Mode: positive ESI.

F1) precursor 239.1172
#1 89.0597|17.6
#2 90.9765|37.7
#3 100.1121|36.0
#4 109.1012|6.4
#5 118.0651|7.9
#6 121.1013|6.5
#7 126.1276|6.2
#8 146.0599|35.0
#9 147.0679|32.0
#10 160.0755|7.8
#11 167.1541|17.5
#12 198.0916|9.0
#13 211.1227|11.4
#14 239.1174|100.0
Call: Tentative composition C15H15N2O+. This spectrum alone may not be enough to confirm it. Retention time: 328 s.

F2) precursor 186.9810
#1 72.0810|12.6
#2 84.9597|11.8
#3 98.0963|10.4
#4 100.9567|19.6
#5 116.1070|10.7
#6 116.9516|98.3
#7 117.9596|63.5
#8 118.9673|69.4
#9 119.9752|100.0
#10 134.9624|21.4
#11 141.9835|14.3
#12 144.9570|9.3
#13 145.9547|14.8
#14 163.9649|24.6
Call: Likely inorganic or metal-containing ion. Estimated probability 0.80. Retention time: 329 s.

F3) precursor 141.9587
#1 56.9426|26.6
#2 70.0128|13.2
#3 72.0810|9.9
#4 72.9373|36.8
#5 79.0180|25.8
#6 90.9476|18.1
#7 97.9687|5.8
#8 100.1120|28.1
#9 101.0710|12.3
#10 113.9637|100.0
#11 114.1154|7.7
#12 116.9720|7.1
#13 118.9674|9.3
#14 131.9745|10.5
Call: Likely inorganic or metal-containing ion. Estimated probability 0.80. Retention time: 330 s.

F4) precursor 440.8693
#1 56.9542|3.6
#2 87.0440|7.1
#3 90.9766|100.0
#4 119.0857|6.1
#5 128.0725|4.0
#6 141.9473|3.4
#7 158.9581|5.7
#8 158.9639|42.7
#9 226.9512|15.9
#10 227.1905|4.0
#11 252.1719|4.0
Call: Likely inorganic or metal-containing ion. Estimated probability 0.80. Retention time: 333 s.

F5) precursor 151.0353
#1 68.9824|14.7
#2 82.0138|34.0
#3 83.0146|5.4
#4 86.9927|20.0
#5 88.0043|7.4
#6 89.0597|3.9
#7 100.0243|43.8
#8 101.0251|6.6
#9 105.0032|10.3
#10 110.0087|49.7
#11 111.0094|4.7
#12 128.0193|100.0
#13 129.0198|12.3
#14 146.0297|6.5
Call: Probably not a sample metabolite as such: magnesium adduct ion, MgC5H7N2O2+. Estimated probability 0.79. Retention time: 333 s.

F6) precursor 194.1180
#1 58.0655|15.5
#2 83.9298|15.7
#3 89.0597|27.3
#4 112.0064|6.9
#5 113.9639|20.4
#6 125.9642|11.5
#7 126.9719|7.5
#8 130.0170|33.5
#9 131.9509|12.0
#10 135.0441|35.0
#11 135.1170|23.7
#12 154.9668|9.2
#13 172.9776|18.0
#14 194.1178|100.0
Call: Tentative composition C11H16NO2+. This scan alone may not settle the call. Retention time: 334 s.

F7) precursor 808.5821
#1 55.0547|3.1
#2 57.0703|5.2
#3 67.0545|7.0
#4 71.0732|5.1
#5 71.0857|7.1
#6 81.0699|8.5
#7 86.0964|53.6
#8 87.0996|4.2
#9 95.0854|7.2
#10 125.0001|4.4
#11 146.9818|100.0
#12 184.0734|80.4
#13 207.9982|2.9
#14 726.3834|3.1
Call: Tentative composition C44H84NNaO8P+. Estimated probability 0.52. Retention time: 336 s.
Annotated peaks: 146.9818 C2H5NaO4P+; 95.0854 C7H11+; 86.0964 C5H12N+; 81.0699 C6H9+; 71.0857 C5H11+; 67.0545 C5H7+; 57.0703 C4H9+

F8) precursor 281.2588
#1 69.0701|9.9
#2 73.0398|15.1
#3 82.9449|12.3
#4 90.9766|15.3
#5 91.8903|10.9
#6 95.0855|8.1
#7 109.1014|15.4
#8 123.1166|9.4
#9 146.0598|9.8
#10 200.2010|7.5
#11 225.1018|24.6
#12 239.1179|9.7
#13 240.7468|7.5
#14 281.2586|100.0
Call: Tentative composition C17H33N2O+. This scan alone may not settle the call. Retention time: 337 s.

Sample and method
Organism or sample type: Mus sp.
Instrument: Q Exactive
Material: small intestine lumen contents
Dataset: Mice GI lumen contents
